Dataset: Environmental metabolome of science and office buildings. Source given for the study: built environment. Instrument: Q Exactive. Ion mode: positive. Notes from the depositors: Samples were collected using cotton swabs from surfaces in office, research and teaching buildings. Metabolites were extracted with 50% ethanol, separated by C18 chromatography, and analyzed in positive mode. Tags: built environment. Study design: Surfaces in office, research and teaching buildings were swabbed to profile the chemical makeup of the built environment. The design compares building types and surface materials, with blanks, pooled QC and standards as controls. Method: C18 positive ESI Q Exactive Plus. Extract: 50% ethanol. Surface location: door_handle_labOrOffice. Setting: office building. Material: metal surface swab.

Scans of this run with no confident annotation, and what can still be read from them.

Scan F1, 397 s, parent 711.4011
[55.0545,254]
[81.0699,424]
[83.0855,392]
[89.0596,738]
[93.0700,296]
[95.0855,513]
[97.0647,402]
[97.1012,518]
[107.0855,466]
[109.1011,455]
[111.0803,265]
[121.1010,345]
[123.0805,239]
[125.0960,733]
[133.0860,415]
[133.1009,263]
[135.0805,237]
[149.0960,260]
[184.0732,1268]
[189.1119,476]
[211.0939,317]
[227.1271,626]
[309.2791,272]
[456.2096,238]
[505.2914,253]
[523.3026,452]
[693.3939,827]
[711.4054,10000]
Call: By mass alone: 125.0960 C8H13O+, 107.0855 C8H11+, 97.1012 C7H13+, 95.0855 C7H11+, 89.0596 C4H9O2+. Commonly read as 89.0596 (polyethylene glycol unit), though other structures fit.

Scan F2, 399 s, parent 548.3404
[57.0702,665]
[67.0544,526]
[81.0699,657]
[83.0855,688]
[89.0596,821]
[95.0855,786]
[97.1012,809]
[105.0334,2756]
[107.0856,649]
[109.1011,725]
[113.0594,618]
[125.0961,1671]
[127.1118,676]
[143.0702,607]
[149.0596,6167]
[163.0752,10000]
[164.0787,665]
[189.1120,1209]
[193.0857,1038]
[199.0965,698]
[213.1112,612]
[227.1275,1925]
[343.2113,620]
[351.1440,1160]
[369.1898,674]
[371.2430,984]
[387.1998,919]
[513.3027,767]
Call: Best ion formula, uncertain: C27H50NO10+.

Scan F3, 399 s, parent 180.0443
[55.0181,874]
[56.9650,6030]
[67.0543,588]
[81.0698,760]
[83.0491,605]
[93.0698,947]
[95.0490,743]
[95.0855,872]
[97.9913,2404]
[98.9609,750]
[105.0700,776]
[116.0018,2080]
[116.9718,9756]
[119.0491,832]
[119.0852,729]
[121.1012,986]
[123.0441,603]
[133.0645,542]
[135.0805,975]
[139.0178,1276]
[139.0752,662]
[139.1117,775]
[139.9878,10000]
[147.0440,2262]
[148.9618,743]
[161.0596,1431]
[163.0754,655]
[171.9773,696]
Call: By mass alone: 105.0700 C8H9+, 55.0181 C3H3O+.

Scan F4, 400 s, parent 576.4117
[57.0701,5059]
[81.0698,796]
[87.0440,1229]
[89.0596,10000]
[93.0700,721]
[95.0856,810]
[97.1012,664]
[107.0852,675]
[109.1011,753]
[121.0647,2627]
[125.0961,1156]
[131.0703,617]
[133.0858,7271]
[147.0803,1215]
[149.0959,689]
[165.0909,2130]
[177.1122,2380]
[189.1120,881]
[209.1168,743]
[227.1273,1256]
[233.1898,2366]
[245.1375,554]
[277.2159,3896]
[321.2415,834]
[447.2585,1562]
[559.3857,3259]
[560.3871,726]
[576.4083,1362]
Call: Precursor loses NH3 to 559.3857. [M+NH4]+ of C30H54O9; best candidate, uncertain: Anapoe-X-114, CC(C)(C)CC(C)(C)c1ccc(OCCOCCOCCOCCOCCOCCOCCOCCO)cc1. Estimated probability 0.52.
Ranked candidates for C30H54O9 [M+NH4]+: Anapoe-X-114, CC(C)(C)CC(C)(C)c1ccc(OCCOCCOCCOCCOCCOCCOCCOCCO)cc1 (0.52); CCCCCCCCc1ccc(OCCOCCOCCOCCOCCOCCOCCOCCO)cc1 (0.11); not listed (0.37)

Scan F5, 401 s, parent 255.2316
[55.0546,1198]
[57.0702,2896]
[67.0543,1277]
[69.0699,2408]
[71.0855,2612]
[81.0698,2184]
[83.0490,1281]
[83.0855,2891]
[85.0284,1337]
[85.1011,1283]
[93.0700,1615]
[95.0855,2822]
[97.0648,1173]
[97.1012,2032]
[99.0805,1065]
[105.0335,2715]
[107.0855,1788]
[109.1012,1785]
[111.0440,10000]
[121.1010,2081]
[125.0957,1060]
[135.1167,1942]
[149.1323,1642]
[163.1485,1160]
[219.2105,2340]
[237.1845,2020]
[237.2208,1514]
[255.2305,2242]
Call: Precursor loses H2O to 237.2208, 2 H2O to 219.2105. Composition C16H31O2+; not identified further. Likely class: Fatty Acyls. Estimated probability 1.00.

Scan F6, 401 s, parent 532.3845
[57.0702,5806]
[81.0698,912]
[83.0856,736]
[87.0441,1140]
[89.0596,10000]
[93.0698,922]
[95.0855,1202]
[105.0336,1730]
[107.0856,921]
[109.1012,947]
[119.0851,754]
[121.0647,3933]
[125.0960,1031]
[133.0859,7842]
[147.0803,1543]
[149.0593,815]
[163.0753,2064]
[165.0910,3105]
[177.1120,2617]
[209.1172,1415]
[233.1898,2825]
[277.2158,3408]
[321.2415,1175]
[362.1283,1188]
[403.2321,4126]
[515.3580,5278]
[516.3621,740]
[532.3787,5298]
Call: Precursor loses NH3 to 515.3580. By mass alone: 133.0859 C6H13O3+, 121.0647 C8H9O+, 95.0855 C7H11+, 89.0596 C4H9O2+, 57.0702 C4H9+. Commonly read as 133.0859 (polyethylene glycol unit), 89.0596 (polyethylene glycol unit), though other structures fit. Tentative formulas, best first: C28H54NO8+ (93% of fragment height).

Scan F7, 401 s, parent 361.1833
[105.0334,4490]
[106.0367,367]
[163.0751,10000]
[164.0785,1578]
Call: Best ion formula, uncertain: C20H26NO5+. What was isolated is the M+1 isotope of that ion. Estimated probability 0.54.

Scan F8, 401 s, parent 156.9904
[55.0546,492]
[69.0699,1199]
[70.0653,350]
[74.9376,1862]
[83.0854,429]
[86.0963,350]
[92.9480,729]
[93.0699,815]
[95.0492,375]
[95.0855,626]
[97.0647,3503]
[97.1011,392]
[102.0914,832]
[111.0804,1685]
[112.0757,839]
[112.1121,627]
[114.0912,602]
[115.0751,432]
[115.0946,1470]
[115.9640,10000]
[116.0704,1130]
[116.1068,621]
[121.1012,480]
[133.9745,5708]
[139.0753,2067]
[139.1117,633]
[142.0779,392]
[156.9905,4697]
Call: Unknown.

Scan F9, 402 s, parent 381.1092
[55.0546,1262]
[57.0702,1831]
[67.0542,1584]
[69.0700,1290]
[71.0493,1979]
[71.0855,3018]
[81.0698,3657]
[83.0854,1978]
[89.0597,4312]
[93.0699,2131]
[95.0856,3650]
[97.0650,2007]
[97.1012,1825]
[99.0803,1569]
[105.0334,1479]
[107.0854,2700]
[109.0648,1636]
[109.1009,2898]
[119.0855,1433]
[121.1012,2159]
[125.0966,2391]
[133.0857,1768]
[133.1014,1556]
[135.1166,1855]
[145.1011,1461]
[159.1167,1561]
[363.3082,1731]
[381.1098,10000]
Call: By mass alone: 109.1009 C8H13+, 95.0856 C7H11+, 89.0597 C4H9O2+, 81.0698 C6H9+, 71.0855 C5H11+. Commonly read as 89.0597 (polyethylene glycol unit), though other structures fit. Tentative formulas, best first: C18H22O7P+ (96% of fragment height). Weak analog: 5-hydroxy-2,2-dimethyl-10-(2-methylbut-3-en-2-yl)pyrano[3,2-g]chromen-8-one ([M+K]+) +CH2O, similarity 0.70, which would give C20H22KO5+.

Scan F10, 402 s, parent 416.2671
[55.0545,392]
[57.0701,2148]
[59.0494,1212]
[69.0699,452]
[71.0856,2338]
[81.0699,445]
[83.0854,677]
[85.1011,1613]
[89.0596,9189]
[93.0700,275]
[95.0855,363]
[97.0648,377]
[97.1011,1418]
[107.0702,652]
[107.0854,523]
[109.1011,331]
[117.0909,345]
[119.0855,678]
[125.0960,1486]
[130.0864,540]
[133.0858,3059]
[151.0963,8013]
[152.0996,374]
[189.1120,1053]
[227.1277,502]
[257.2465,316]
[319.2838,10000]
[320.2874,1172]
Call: Peaks explained: 319.2838 C18H39O4+, 151.0963 C6H15O4+, 133.0858 C6H13O3+, 89.0596 C4H9O2+, 71.0856 C5H11+, 57.0701 C4H9+. Tentatively 2-[2-(2-dodecoxyethoxy)ethoxy]ethyl hydrogen sulfate, CCCCCCCCCCCCOCCOCCOCCOS(=O)(=O)O or a related isomer (C18H38O7S, [M+NH4]+). Likely class: Organic sulfuric acids and derivatives. Estimated probability 0.58.
Ranked candidates for C18H38O7S [M+NH4]+: 2-[2-(2-dodecoxyethoxy)ethoxy]ethyl hydrogen sulfate, CCCCCCCCCCCCOCCOCCOCCOS(=O)(=O)O (0.58); not listed (0.42)

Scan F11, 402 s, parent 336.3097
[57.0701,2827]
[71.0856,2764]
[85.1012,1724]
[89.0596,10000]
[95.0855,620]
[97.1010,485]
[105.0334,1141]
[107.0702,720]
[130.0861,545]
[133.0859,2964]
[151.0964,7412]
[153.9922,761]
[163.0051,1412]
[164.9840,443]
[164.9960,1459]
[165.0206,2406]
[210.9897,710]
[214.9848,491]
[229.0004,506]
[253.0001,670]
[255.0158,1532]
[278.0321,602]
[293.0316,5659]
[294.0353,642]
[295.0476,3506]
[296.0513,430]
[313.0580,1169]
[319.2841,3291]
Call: Precursor loses NH3 to 319.2841. Fragment formulas: 319.2841 C18H39O4+, 151.0964 C6H15O4+, 107.0702 C4H11O3+, 85.1012 C6H13+, 71.0856 C5H11+, 57.0701 C4H9+. Tentatively Triethylene Glycol Monododecyl Ether, CCCCCCCCCCCCOCCOCCOCCO or a related isomer (C18H38O4, [M+NH4]+). Estimated probability 0.61.
Ranked candidates for C18H38O4 [M+NH4]+: Triethylene Glycol Monododecyl Ether, CCCCCCCCCCCCOCCOCCOCCO (0.61); not listed (0.39)

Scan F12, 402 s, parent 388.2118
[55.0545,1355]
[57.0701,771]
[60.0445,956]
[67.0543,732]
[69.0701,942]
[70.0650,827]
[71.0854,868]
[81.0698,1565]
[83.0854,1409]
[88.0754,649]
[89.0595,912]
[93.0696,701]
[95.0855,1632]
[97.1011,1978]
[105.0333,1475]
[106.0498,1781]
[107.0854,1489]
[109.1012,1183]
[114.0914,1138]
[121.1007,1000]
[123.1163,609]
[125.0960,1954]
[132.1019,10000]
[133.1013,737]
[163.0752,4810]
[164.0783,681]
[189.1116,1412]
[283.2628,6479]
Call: Composition C22H30NO5+; not identified further. This scan alone may not settle the call. Estimated probability 0.95.

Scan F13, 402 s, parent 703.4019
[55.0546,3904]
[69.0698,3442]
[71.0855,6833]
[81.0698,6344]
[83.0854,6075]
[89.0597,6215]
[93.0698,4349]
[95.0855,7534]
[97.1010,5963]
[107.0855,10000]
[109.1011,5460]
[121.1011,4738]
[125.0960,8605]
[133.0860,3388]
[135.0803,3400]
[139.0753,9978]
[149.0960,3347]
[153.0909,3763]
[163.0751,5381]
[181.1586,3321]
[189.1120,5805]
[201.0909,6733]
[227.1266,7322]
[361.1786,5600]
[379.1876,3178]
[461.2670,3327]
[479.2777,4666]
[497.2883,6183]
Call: By mass alone: 125.0960 C8H13O+, 107.0855 C8H11+, 95.0855 C7H11+, 81.0698 C6H9+, 71.0855 C5H11+. Tentative formulas, best first: C37H60NaO11+ (95% of fragment height); C39H59O11+ (95% of fragment height).

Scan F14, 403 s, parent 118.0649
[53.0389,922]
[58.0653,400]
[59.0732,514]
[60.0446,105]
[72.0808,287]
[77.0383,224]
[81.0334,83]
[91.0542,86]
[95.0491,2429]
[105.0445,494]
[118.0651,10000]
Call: Best ion formula, uncertain: C8H8N+.

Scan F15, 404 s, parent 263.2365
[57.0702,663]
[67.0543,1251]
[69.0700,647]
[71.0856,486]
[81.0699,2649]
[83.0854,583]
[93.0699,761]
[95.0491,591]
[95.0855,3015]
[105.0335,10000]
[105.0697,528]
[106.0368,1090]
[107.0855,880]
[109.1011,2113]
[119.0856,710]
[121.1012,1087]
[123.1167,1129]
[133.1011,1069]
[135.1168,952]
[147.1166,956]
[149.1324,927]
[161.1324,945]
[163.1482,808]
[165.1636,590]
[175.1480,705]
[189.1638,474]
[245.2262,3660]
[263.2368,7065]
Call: Precursor loses H2O to 245.2262. Fragments: 245.2262 C18H29+, 109.1011 C8H13+, 95.0855 C7H11+, 81.0699 C6H9+. Composition C18H31O+; not identified further. Estimated probability 1.00.
